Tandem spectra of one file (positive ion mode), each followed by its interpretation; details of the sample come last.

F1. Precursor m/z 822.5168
Dominant (over 70%): m/z 131.0859 [C10H11+] 367.2278 [C24H31O3+]
Major (30 to 70%): m/z 117.0701 [C9H9+] 169.1016 [C13H13+] 349.2173 [C24H29O2+] 207.1173 [C16H15+] 97.1015 [C7H13+] 167.0859 [C13H11+] 129.0702 [C10H9+] 157.1016 [C12H13+] 253.1231 [C17H17O2+] 81.0702 [C6H9+] 123.0443 [C7H7O2+] 155.0860 [C12H11+] 385.2385 [C24H33O4+] 93.0702 [C7H9+] 289.1441 [C17H21O4+] 181.1017 [C14H13+] 67.0547 [C5H7+] 197.1328 [C15H17+]
Minor (10 to 30%): m/z 79.0546 [C6H7+] 143.0859 [C11H11+] 145.1015 [C11H13+] 235.1126 [C17H15O+] 95.0858 [C7H11+] 227.1800 [C17H23+] 121.1014 [C9H13+] 271.1333 [C17H19O3+]
Interpretation: Tentatively Macrolactin A, CC1CCCC=CC=CC(O)CC(O)CC=CC=CC(O)CC=CC=CC(=O)O1 or a related isomer (C24H34O5, [2M+NH4]+). This ion alone may not settle the call. Observed at 7.8 min.

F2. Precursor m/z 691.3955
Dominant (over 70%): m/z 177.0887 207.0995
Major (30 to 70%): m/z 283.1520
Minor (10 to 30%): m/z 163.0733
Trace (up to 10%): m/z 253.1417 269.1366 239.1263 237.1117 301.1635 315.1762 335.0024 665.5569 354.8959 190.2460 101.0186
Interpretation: Formula candidates: C36H61NaO9P+, score 0.30. Observed at 7.7 min.

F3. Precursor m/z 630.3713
Dominant (over 70%): m/z 271.2275 [C16H31O3+]
Minor (10 to 30%): m/z 289.2380 [C16H33O4+] 85.0287 [C4H5O2+] 97.1014 [C7H13+] 83.0859 [C6H11+] 109.1014 [C8H13+] 123.1169 [C9H15+]
Trace (up to 10%): m/z 177.0888 127.0393 [C6H7O3+] 81.0702 [C6H9+] 57.0706 [C4H9+] 95.0859 [C7H11+] 71.0860 [C5H11+] 145.0499 [C6H9O4+] 215.2010 [C13H27O2+] 97.0285 [C5H5O2+] 85.1015 [C6H13+] 197.1899 283.1519 179.1805 207.0985 55.0550 178.0918 69.0704 67.0547
Interpretation: Tentative composition C28H56NO14+. Observed at 8.0 min.

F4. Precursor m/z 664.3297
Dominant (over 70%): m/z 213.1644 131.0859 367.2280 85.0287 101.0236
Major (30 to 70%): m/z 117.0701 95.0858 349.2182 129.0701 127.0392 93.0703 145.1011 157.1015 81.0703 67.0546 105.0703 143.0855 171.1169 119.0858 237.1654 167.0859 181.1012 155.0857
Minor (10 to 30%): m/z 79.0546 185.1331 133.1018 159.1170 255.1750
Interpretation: By mass alone: 171.1169 C13H15+, 159.1170 C12H15+, 157.1015 C12H13+, 155.0857 C12H11+, 145.1011 C11H13+, 143.0855 C11H11+, 133.1018 C10H13+, 131.0859 C10H11+, 129.0701 C10H9+, 127.0392 C6H7O3+, 119.0858 C9H11+, 117.0701 C9H9+, 105.0703 C8H9+, 101.0236 C4H5O3+, 95.0858 C7H11+, 93.0703 C7H9+, 85.0287 C4H5O2+, 81.0703 C6H9+, 79.0546 C6H7+, 67.0546 C5H7+. Formula candidates: C41H46NO7+, score 0.17. Observed at 7.3 min.

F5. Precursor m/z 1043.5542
Dominant (over 70%): m/z 70.0657 [C4H8N+]
Major (30 to 70%): m/z 136.0761 [C8H10NO+] 184.2065 [C12H26N+]
Minor (10 to 30%): m/z 212.1036 [C9H14N3O3+] 87.0556 [C3H7N2O+] 167.0820 [C8H11N2O2+] 209.1907 [C14H25O+] 101.0712 [C4H9N2O+] 184.1084 [C8H14N3O2+] 84.0447 [C4H6NO+] 132.0770 [C4H10N3O2+] 271.2386 [C15H31N2O2+]
Trace (up to 10%): m/z 233.0928 [C12H13N2O3+] 157.0616 [C6H9N2O3+] 278.1147 250.1199 [C12H16N3O3+] 70.0291 [C3H4NO+] 209.0936 253.2281 [C15H29N2O+] 295.2384 [C17H31N2O2+] 181.0970 [C9H13N2O2+] 226.0830 [C9H12N3O4+] 261.0878 [C13H13N2O4+] 156.0775 [C6H10N3O2+] 208.1084 [C10H14N3O2+] 299.1358 [C12H19N4O5+] 174.0881 [C6H12N3O3+] 139.0506 [C6H7N2O2+]
Interpretation: Tentatively Iturin A, CC(C)CCCCCCCCC1CC(=O)NC(CC(N)=O)C(=O)NC(Cc2ccc(O)cc2)C(=O)NC(CC(N)=O)C(=O)NC(CCC(N)=O)C(=O)N2CCCC2C(=O)NC(CC(N)=O)C(=O)NC(CO)C(=O)N1 or a related isomer (C48H74N12O14, [M+H]+). Likely class: Peptidomimetics. Observed at 7.3 min.

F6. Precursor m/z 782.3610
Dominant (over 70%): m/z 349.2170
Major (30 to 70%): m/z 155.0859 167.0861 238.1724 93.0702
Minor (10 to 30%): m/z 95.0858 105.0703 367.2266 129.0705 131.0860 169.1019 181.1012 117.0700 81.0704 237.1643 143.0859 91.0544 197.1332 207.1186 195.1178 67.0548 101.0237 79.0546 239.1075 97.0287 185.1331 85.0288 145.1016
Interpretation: By mass alone: 169.1019 C13H13+, 155.0859 C12H11+, 145.1016 C11H13+, 143.0859 C11H11+, 131.0860 C10H11+, 129.0705 C10H9+, 117.0700 C9H9+, 105.0703 C8H9+, 101.0237 C4H5O3+, 97.0287 C5H5O2+, 95.0858 C7H11+, 93.0702 C7H9+, 91.0544 C7H7+, 85.0288 C4H5O2+, 81.0704 C6H9+, 79.0546 C6H7+, 67.0548 C5H7+. Possible markers: 91.0544 (benzyl or tropylium). Observed at 7.7 min.

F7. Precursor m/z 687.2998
Dominant (over 70%): m/z 303.0696 [C10H16NaO9+]
Major (30 to 70%): m/z 407.2206 [C24H32NaO4+]
Minor (10 to 30%): m/z 169.0476 [C6H10NaO4+] 409.2365 [C24H34NaO4+] 301.0543 [C10H14NaO9+] 243.0988 [C13H16NaO3+] 241.0854 105.0704 [C8H9+] 217.1213 [C12H18NaO2+]
Trace (up to 10%): m/z 313.1788 [C18H26NaO3+] 687.3024 [C34H48NaO13+ (precursor)] 141.0163 [C4H6NaO4+] 91.0547 [C7H7+] 129.0703 [C10H9+] 117.0701 [C9H9+] 141.0528 [C5H10NaO3+] 425.2304 [C24H34NaO5+] 133.1018 [C10H13+] 79.0547 [C6H7+] 183.0269 [C6H8NaO5+] 285.0586 [C10H14NaO8+] 67.0548 [C5H7+] 203.0525 [C6H12NaO6+] 93.0703 [C7H9+] 243.0493 259.0954 155.0862 109.1015
Interpretation: Ion C34H48NaO13+, likely [M+Na]+ of C34H48O13; structure open. Observed at 7.6 min.
Ranked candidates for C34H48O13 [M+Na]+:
  CC1CCCC=CCCC(=O)CC(O)CC=CC=CC(OC2OC(COC(=O)CCC(=O)O)C(O)C(O)C2O)CC=CC=CC(=O)O1: 0.13
  Macrolactin W, CC1CCCC=CC=CC(O)CC(O)CC=CC=CC(OC(=O)CCC(=O)OC2OC(CO)C(O)C(O)C2O)CC=CC=CC(=O)O1: 0.07
  other: 0.80

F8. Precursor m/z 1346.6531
Dominant (over 70%): m/z 367.2277 [C24H31O3+] 349.2172 [C24H29O2+]
Major (30 to 70%): m/z 131.0859 [C10H11+]
Minor (10 to 30%): m/z 129.0702 [C10H9+] 169.1015 [C13H13+] 81.0703 [C6H9+] 117.0702 [C9H9+] 79.0546 [C6H7+] 93.0701 [C7H9+] 105.0702 [C8H9+] 95.0857 [C7H11+] 145.1017 [C11H13+] 213.1641 [C16H21+] 181.1014 [C14H13+] 155.0860 [C12H11+] 197.1331 [C15H17+] 195.1169 [C15H15+] 143.0854 [C11H11+] 157.1018 [C12H13+] 185.1331 [C14H17+] 167.0858 [C13H11+] 237.1642 [C18H21+] 238.1725 [C18H22+•] 183.1171 [C14H15+] 67.0548 [C5H7+] 107.0859 [C8H11+] 209.1324 [C16H17+] 121.1016 [C9H13+]
Interpretation: Tentatively CC1CCCC=CC=CC(O)CC(O)CC=CC=CC(OC2OC(COC(=O)CCC(=O)O)C(O)C(O)C2O)CC=CC=CC(=O)O1 or a related isomer (C34H48O13, [2M+NH4]+). This ion alone may not settle the call. Observed at 7.2 min.

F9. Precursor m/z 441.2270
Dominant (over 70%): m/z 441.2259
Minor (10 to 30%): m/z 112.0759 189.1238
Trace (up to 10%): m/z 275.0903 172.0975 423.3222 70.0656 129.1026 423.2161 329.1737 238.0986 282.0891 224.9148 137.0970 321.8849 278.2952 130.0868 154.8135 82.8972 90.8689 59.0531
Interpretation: Neutral losses: H2O to 423.2161. By mass alone: 172.0975 C8H14NO3+, 137.0970 C9H13O+, 130.0868 C6H12NO2+, 129.1026 C6H13N2O+, 112.0759 C6H10NO+, 70.0656 C4H8N+. Possible markers: 70.0656 (proline immonium). Observed at 7.6 min.

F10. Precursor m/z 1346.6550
Dominant (over 70%): m/z 367.2276 [C24H31O3+] 117.0702 [C9H9+] 133.1015 [C10H13+]
Major (30 to 70%): m/z 183.0809 [C13H11O+] 129.0703 [C10H9+] 349.2176 [C24H29O2+] 105.0701 [C8H9+] 155.0858 [C12H11+] 173.0967 [C12H13O+] 171.1172 [C13H15+] 201.0915 [C13H13O2+] 79.0546 [C6H7+] 131.0859 [C10H11+] 91.0545 [C7H7+] 143.0860 [C11H11+] 93.0701 [C7H9+] 81.0703 [C6H9+]
Minor (10 to 30%): m/z 199.1123 [C14H15O+] 147.1172 [C11H15+] 145.1016 [C11H13+] 151.1122 [C10H15O+] 107.0858 [C8H11+] 135.1171 [C10H15+] 145.0651 [C10H9O+] 149.1330 [C11H17+] 67.0548 [C5H7+] 157.1015 [C12H13+] 133.0651 [C9H9O+]
Interpretation: Tentatively CC1CCCC=CC=CC(O)CC(O)CC=CC=CC(OC2OC(COC(=O)CCC(=O)O)C(O)C(O)C2O)CC=CC=CC(=O)O1 or a related isomer (C34H48O13, [2M+NH4]+). This ion alone may not settle the call. Observed at 7.6 min.

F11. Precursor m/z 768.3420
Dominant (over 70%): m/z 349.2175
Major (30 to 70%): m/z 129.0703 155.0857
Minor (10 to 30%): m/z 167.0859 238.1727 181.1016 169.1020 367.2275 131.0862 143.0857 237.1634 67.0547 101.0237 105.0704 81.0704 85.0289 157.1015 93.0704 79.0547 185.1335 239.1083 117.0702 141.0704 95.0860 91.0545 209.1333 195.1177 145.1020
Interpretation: By mass alone: 169.1020 C13H13+, 157.1015 C12H13+, 155.0857 C12H11+, 145.1020 C11H13+, 143.0857 C11H11+, 141.0704 C11H9+, 131.0862 C10H11+, 129.0703 C10H9+, 117.0702 C9H9+, 105.0704 C8H9+, 101.0237 C4H5O3+, 95.0860 C7H11+, 93.0704 C7H9+, 91.0545 C7H7+, 85.0289 C4H5O2+, 81.0704 C6H9+, 79.0547 C6H7+, 67.0547 C5H7+. Observed at 7.7 min.

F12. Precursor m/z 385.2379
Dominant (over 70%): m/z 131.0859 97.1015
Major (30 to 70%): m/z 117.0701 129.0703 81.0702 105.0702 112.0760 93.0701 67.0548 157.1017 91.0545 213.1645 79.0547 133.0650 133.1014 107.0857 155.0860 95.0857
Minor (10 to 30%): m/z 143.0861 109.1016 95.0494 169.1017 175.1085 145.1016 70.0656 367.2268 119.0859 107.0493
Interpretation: Neutral losses: H2O to 367.2268. By mass alone: 169.1017 C13H13+, 157.1017 C12H13+, 155.0860 C12H11+, 145.1016 C11H13+, 143.0861 C11H11+, 133.1014 C10H13+, 131.0859 C10H11+, 129.0703 C10H9+, 119.0859 C9H11+, 117.0701 C9H9+, 112.0760 C6H10NO+, 109.1016 C8H13+, 107.0857 C8H11+, 107.0493 C7H7O+, 105.0702 C8H9+, 97.1015 C7H13+, 95.0857 C7H11+, 95.0494 C6H7O+, 93.0701 C7H9+, 91.0545 C7H7+, 81.0702 C6H9+, 79.0547 C6H7+, 70.0656 C4H8N+, 67.0548 C5H7+. Possible markers: 91.0545 (benzyl or tropylium), 70.0656 (proline immonium). Observed at 7.2 min.

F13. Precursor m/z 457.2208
Dominant (over 70%): m/z 457.2214 [C24H34NaO7+ (precursor)]
Minor (10 to 30%): m/z 303.1224 [C17H19O5+] 263.0894 [C12H16NaO5+] 288.1339 [C15H21NaO4+•]
Trace (up to 10%): m/z 193.0846 [C9H14NaO3+] 105.0704 [C8H9+] 174.8117 259.0941 [C13H16NaO4+] 254.1930 103.8828
Interpretation: Tentative composition C24H34NaO7+. Observed at 7.4 min.
Ranked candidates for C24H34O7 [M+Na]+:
  C=CCCC(=O)CCCC(=O)OC1C2C(CC1(C)C)C(O)C13OC1C(O)C1(CO1)C23C: 0.11
  other: 0.89

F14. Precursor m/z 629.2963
Dominant (over 70%): m/z 349.2172 [C24H29O2+] 85.0287 [C4H5O2+] 127.0393 [C6H7O3+]
Major (30 to 70%): m/z 129.0701 [C10H9+] 101.0235 [C4H5O3+] 131.0860 [C10H11+] 155.0860 [C12H11+] 117.0701 [C9H9+] 213.1638 [C16H21+] 69.0340 [C4H5O+] 167.0860 [C13H11+] 105.0700 [C8H9+] 67.0548 [C5H7+] 143.0857 [C11H11+] 93.0701 [C7H9+] 81.0702 [C6H9+] 79.0547 [C6H7+] 91.0545 [C7H7+] 81.0339 [C5H5O+] 109.0287 [C6H5O2+] 95.0856 [C7H11+] 97.0287 [C5H5O2+] 183.1173 [C14H15+] 157.1017 [C12H13+]
Minor (10 to 30%): m/z 169.1012 [C13H13+] 181.1019 [C14H13+] 171.1174 [C13H15+] 119.0857 [C9H11+]
Interpretation: Tentative composition C34H45O11+. Observed at 7.3 min.

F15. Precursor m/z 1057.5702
Dominant (over 70%): m/z 70.0656 [C4H8N+]
Major (30 to 70%): m/z 198.2220 [C13H28N+] 136.0761 [C8H10NO+]
Minor (10 to 30%): m/z 212.1033 [C9H14N3O3+] 167.0822 [C8H11N2O2+] 87.0556 [C3H7N2O+] 101.0714 [C4H9N2O+] 285.2555 [C16H33N2O2+] 209.0934 [C10H13N2O3+] 132.0773 [C4H10N3O2+] 184.1083 [C8H14N3O2+] 70.0292 [C3H4NO+] 84.0449 [C4H6NO+]
Trace (up to 10%): m/z 181.0975 [C9H13N2O2+] 309.2549 [C18H33N2O2+] 156.0774 [C6H10N3O2+] 278.1137 [C13H16N3O4+] 299.1365 250.1196 [C12H16N3O3+] 254.1145 157.0617 [C6H9N2O3+] 139.0869 [C7H11N2O+] 323.1357 233.0928 [C12H13N2O3+] 208.1104 261.0880 60.0451 [C2H6NO+] 264.0993
Interpretation: Tentatively C-15 iturin A, CCC(C)CCCCCCCCC1CC(=O)NC(CC(N)=O)C(=O)NC(Cc2ccc(O)cc2)C(=O)NC(CC(N)=O)C(=O)NC(CCC(N)=O)C(=O)N2CCCC2C(=O)NC(CC(N)=O)C(=O)NC(CO)C(=O)N1 or a related isomer (C49H76N12O14, [M+H]+). Observed at 7.7 min.
Ranked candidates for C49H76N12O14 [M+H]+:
  Iturin A-4, CC(C)CCCCCCCCCC1CC(O)=NC(CC(N)=O)C(O)=NC(Cc2ccc(O)cc2)C(O)=NC(CC(N)=O)C(O)=NC(CCC(N)=O)C(=O)N2CCCC2C(O)=NC(CC(N)=O)C(O)=NC(CO)C(O)=N1: 0.16
  C-15 iturin A, CCC(C)CCCCCCCCC1CC(=O)NC(CC(N)=O)C(=O)NC(Cc2ccc(O)cc2)C(=O)NC(CC(N)=O)C(=O)NC(CCC(N)=O)C(=O)N2CCCC2C(=O)NC(CC(N)=O)C(=O)NC(CO)C(=O)N1: 0.06
  other: 0.78

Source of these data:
Source given for the study: AH 48
Acquired on: Q Exactive
Title: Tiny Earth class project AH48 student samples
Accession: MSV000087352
